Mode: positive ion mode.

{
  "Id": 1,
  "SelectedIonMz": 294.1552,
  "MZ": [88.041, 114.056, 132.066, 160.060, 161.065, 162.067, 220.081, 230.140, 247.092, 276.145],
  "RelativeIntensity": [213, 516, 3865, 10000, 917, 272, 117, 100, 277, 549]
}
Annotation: C12H24NO7+; most likely C12H23NO7 as [M+H]+. No structure assigned. Likely class: Carboxylic acids and derivatives. (p = 0.77). RT 0.5 min.
Annotated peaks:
  m/z 276.145 C12H22NO6+ (loss of H2O)
  m/z 160.060 C6H10NO4+
  m/z 132.066 C5H10NO3+

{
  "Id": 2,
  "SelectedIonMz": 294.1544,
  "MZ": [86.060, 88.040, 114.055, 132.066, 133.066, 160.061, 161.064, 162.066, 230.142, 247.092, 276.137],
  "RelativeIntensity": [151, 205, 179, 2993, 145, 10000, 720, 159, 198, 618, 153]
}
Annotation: C12H24NO7+; most likely C12H23NO7 as [M+H]+. No structure assigned. Likely class: Carboxylic acids and derivatives. (p = 0.77). RT 0.5 min.
Annotated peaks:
  m/z 160.061 C6H10NO4+
  m/z 132.066 C5H10NO3+

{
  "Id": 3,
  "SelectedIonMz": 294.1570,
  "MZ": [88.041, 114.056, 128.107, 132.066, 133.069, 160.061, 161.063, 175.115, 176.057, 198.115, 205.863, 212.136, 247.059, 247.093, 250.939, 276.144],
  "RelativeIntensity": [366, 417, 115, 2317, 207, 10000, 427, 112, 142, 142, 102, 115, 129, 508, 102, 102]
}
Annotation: C12H24NO7+; most likely C12H23NO7 as [M+H]+. No structure assigned. Likely class: Carboxylic acids and derivatives. (p = 0.77). RT 0.6 min.
Annotated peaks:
  m/z 160.061 C6H10NO4+
  m/z 132.066 C5H10NO3+
  m/z 114.056 C5H8NO2+

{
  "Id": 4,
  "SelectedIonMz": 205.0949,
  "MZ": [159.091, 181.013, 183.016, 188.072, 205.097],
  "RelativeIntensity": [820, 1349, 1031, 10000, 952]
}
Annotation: Tentative composition C11H13N2O2+. A better scan would help confirm this. RT 1.3 min.

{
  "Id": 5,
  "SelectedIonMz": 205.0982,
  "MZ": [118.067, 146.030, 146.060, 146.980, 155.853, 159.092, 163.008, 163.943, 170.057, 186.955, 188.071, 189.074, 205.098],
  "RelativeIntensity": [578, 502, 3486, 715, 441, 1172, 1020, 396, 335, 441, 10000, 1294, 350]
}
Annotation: [M+H]+ of C11H12N2O2, probably Tryptophan, NC(Cc1c[nH]c2ccccc12)C(=O)O. A better scan would help confirm this. (p = 0.72). RT 1.3 min.
Possible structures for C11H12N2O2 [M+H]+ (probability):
  Tryptophan, NC(Cc1c[nH]c2ccccc12)C(=O)O, p=72%
  something else, p=28%
Annotated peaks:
  m/z 205.098 C11H13N2O2+ precursor
  m/z 188.071 C11H10NO2+ (loss of NH3)
  m/z 159.092 C10H11N2+ tryptophan immonium
  m/z 146.060 C9H8NO+ (loss of C2H5NO)

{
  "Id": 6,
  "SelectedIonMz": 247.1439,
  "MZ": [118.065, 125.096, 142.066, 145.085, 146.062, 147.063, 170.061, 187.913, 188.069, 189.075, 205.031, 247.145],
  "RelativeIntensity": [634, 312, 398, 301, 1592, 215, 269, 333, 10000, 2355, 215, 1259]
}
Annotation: Ion formula C14H19N2O2+; adduct and structure open. A better scan would help confirm this. (p = 0.98). RT 2.0 min.
Annotated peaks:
  m/z 247.145 C14H19N2O2+ precursor
  m/z 188.069 C11H10NO2+ (loss of C3H9N)
  m/z 118.065 C8H8N+

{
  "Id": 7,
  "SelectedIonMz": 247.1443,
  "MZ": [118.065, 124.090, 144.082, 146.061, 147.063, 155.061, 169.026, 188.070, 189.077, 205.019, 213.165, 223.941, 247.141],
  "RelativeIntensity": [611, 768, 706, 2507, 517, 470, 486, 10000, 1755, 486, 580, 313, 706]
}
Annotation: Ion formula C14H19N2O2+; adduct and structure open. A better scan would help confirm this. (p = 0.98). RT 2.1 min.
Annotated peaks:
  m/z 247.141 C14H19N2O2+ precursor
  m/z 188.070 C11H10NO2+ (loss of C3H9N)
  m/z 118.065 C8H8N+

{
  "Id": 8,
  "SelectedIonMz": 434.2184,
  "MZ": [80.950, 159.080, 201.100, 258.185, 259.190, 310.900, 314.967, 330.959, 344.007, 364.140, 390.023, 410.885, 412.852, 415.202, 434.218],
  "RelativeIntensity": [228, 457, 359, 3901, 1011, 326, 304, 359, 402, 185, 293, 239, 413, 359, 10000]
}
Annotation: Tentative composition C23H32NO7+. (p = 0.55). RT 2.2 min.
Possible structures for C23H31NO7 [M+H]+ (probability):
  dextrorphan O-glucuronide, CN1CCC23CCCCC2C1Cc1ccc(OC2OC(C(=O)O)C(O)C(O)C2O)cc13, p=39%
  something else, p=61%
Annotated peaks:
  m/z 434.218 C23H32NO7+ precursor
  m/z 364.140 C18H22NO7+ (loss of C5H10)
  m/z 258.185 C17H24NO+
  m/z 159.080 C11H11O+

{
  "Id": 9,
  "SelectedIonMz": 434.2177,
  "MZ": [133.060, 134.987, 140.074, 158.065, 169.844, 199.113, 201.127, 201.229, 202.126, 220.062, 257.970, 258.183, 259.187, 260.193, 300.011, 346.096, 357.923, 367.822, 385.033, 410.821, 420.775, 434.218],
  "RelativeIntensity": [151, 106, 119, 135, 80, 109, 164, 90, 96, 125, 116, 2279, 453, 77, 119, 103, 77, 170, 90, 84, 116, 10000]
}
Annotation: Tentative composition C23H32NO7+. A better scan would help confirm this. (p = 0.74). RT 2.2 min.
Possible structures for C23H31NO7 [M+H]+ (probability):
  dextrorphan O-glucuronide, CN1CCC23CCCCC2C1Cc1ccc(OC2OC(C(=O)O)C(O)C(O)C2O)cc13, p=24%
  CN1CCC23CCC1CC2CCc1ccc(OC2OC(C(=O)O)C(O)C(O)C2O)cc13, p=3%
  something else, p=73%
Annotated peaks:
  m/z 434.218 C23H32NO7+ precursor
  m/z 258.183 C17H24NO+
  m/z 220.062 C11H10NO4+
  m/z 201.127 C14H17O+

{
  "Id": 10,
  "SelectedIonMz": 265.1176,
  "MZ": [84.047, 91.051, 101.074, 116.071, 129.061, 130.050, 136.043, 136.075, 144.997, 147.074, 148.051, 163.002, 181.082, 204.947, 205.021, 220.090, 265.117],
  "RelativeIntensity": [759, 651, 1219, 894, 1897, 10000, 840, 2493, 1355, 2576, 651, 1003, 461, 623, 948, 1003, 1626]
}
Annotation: [M+H]+ of C13H16N2O4, probably Phenylacetylglutamine, NC(=O)CCC(NC(=O)Cc1ccccc1)C(=O)O. Likely class: Carboxylic acids and derivatives. A better scan would help confirm this. (p = 0.85). RT 2.2 min.
Possible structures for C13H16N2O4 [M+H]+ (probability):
  Phenylacetylglutamine, NC(=O)CCC(NC(=O)Cc1ccccc1)C(=O)O, p=85%
  something else, p=15%
Annotated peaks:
  m/z 265.117 C13H17N2O4+ precursor
  m/z 136.075 C8H10NO+ from *NC(=O)Cc1ccccc1
  m/z 130.050 C5H8NO3+ from *C(CCC(N)=O)C(=O)O
  m/z 116.071 C5H10NO2+
  m/z 91.051 C2H7N2O2+

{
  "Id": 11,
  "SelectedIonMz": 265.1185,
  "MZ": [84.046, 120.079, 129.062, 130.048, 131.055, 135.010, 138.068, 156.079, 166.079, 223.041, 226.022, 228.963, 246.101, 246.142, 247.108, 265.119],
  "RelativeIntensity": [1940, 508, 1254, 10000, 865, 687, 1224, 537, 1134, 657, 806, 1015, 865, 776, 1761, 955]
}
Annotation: [M+H]+ of C13H16N2O4; probably Phenylacetylglutamine, NC(=O)CCC(NC(=O)Cc1ccccc1)C(=O)O or a near isomer. Likely class: Carboxylic acids and derivatives. (p = 0.83). RT 2.3 min.
Possible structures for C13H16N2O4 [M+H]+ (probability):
  Phenylacetylglutamine, NC(=O)CCC(NC(=O)Cc1ccccc1)C(=O)O, p=33%
  something else, p=67%
Annotated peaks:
  m/z 265.119 C13H17N2O4+ precursor
  m/z 247.108 C13H15N2O3+ (loss of H2O)
  m/z 156.079 C11H10N+
  m/z 130.048 C5H8NO3+
  m/z 120.079 C8H10N+

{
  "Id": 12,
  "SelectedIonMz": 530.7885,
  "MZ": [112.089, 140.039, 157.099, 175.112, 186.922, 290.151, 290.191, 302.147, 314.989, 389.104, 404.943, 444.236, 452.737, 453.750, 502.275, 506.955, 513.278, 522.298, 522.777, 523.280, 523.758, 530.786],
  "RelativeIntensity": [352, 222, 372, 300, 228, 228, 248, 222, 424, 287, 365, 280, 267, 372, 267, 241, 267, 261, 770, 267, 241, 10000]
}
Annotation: Losses from the precursor: C6H6 to 452.737. RT 2.5 min.

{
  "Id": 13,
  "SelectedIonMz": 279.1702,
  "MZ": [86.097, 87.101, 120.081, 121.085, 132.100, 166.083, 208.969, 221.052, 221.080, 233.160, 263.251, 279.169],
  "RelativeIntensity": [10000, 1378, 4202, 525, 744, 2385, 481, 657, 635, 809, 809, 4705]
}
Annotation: [M+H]+ of C15H22N2O3; probably H-Ile-Phe, CCC(C)C(N)C(=O)NC(Cc1ccccc1)C(=O)O or a near isomer. Likely class: Carboxylic acids and derivatives. (p = 0.72). RT 2.6 min.
Possible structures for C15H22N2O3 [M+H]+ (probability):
  H-Ile-Phe, CCC(C)C(N)C(=O)NC(Cc1ccccc1)C(=O)O, p=35%
  H-Leu-Phe-OH, CC(C)CC(N)C(=O)NC(Cc1ccccc1)C(=O)O, p=22%
  something else, p=43%
Annotated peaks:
  m/z 279.169 C15H23N2O3+ precursor
  m/z 132.100 C6H14NO2+
  m/z 120.081 C8H10N+
  m/z 86.097 C5H12N+

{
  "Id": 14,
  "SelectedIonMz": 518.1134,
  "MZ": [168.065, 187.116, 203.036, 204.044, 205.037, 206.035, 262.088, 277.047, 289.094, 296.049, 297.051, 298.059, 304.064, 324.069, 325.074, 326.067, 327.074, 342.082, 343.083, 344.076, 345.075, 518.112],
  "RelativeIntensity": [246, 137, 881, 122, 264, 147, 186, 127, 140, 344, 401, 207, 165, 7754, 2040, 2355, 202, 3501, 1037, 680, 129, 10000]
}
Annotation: Tentatively 1-hydroxymidazolam beta-glucuronide, O=C(O)C1OC(OCc2ncc3n2-c2ccc(Cl)cc2C(c2ccccc2F)=NC3)C(O)C(O)C1O or a related isomer (C24H21ClFN3O7, [M+H]+). Likely class: Benzodiazepines. (p = 0.67). RT 2.8 min.
Possible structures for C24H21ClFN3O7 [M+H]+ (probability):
  1-hydroxymidazolam beta-glucuronide, O=C(O)C1OC(OCc2ncc3n2-c2ccc(Cl)cc2C(c2ccccc2F)=NC3)C(O)C(O)C1O, p=67%
  4-hydroxymidazolam beta-glucuronide, Cc1ncc2n1-c1ccc(Cl)cc1C(c1ccccc1F)=NC2OC1OC(C(=O)O)C(O)C(O)C1O, p=5%
  something else, p=28%
Annotated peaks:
  m/z 518.112 C24H22ClFN3O7+ precursor
  m/z 324.069 C18H12ClFN3+

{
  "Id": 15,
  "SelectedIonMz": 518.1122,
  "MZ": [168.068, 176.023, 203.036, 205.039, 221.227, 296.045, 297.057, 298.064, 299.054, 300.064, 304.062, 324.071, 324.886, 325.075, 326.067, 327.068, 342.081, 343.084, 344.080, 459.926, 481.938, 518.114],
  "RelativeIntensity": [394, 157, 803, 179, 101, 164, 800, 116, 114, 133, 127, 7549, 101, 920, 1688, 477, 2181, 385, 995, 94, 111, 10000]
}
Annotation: Ion formula C24H22ClFN3O7+; adduct and structure open. RT 2.8 min.

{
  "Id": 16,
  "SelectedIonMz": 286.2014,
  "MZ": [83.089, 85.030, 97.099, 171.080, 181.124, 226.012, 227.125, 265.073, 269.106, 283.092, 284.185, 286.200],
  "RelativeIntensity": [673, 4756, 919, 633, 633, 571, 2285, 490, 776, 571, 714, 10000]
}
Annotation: Ion formula C15H28NO4+; adduct and structure open. RT 2.9 min.

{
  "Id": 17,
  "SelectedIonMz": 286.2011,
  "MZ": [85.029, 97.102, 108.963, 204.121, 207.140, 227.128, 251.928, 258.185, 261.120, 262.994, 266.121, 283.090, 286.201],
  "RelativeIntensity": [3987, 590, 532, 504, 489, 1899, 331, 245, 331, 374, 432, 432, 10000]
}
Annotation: Ion formula C15H28NO4+; adduct and structure open. A better scan would help confirm this. (p = 0.94). RT 2.9 min.
Annotated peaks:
  m/z 286.201 C15H28NO4+ precursor
  m/z 227.128 C12H19O4+ (loss of C3H9N)
  m/z 204.121 C9H18NO4+ (loss of C6H10)
  m/z 97.102 C7H13+
  m/z 85.029 C4H5O2+

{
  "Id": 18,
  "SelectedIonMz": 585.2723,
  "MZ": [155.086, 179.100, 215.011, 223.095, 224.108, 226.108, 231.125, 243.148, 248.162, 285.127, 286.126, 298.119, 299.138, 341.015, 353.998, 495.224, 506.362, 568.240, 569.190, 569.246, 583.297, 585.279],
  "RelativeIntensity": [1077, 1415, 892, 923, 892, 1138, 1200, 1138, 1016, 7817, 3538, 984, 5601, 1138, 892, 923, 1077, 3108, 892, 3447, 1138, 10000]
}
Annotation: Losses from the precursor: NH3 to 568.240. RT 2.9 min.

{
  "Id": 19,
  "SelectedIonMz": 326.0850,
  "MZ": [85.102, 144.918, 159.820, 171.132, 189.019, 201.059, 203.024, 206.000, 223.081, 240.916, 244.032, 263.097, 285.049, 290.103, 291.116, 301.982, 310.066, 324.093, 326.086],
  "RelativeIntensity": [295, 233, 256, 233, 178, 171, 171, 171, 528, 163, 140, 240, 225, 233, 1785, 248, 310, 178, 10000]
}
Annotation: Tentatively Midazolam, Cc1ncc2n1-c1ccc(Cl)cc1C(c1ccccc1F)=NC2 (C18H13ClFN3, [M+H]+). Likely class: Benzodiazepines. (p = 0.67). RT 3.1 min.
Possible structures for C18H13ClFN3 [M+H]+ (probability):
  Midazolam, Cc1ncc2n1-c1ccc(Cl)cc1C(c1ccccc1F)=NC2, p=67%
  something else, p=33%
Annotated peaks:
  m/z 326.086 C18H14ClFN3+ precursor
  m/z 263.097 C17H12FN2+ (loss of CH2ClN)
  m/z 244.032 C14H8ClFN+ (loss of C4H6N2)
  m/z 189.019 C10H6ClN2+

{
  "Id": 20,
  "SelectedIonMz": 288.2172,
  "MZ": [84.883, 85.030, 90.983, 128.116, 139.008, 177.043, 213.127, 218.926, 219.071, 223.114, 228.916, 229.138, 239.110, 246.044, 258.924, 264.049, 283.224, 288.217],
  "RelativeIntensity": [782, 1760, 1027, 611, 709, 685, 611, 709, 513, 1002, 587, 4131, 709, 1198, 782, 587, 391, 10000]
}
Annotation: Ion formula C15H30NO4+; adduct and structure open. A better scan would help confirm this. RT 3.1 min.

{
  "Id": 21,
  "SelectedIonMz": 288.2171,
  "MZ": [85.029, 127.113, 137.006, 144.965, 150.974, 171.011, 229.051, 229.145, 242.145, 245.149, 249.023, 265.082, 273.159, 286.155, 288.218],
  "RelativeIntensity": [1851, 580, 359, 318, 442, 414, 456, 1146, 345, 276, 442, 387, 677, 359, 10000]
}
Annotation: Ion formula C15H30NO4+; adduct and structure open. RT 3.1 min.

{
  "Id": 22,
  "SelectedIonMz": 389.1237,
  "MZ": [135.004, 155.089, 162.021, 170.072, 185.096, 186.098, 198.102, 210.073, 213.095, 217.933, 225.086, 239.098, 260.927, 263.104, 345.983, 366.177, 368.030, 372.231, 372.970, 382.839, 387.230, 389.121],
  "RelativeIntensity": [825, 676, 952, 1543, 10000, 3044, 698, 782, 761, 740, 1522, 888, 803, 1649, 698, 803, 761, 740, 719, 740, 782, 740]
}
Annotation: C20H21O8+; most likely C20H22O9 as [M+H-H2O]+. No structure assigned. A better scan would help confirm this. (p = 0.71). RT 3.2 min.
Possible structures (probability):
  Naproxen Glucuronide, COc1ccc2cc(C(C)C(=O)OC3OC(C(=O)O)C(O)C(O)C3O)ccc2c1 as [M+H-H2O]+, p=31%
  COc1ccc2cc(C(C)C(=O)OCC(O)C3OC(=O)C(O)=C3O)ccc2c1 as [M+H]+, p=4%
  something else, p=65%
Annotated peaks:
  m/z 389.121 C20H21O8+ precursor
  m/z 263.104 C18H15O2+
  m/z 185.096 C13H13O+

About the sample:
Species: Homo sapiens
Mass spectrometer: maXis
Study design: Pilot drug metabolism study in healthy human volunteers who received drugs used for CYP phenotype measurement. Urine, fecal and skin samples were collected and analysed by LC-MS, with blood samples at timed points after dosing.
Data set: DrugMetabolism
Keywords: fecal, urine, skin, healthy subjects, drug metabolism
